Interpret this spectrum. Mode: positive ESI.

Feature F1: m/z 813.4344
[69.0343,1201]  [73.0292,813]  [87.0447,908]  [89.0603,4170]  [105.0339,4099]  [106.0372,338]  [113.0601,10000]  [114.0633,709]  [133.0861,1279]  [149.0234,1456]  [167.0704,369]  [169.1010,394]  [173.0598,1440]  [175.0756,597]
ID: Fragments with one fitting formula: 89.0603 C4H9O2+, 87.0447 C4H7O2+, 73.0292 C3H5O2+. Possible markers: 89.0603 (polyethylene glycol unit). It comes off at 22.9 min.

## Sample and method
Organism or sample type: Theonella swinhoei
Instrument: Q Exactive
Sample: strain: yellow chemotype
Study: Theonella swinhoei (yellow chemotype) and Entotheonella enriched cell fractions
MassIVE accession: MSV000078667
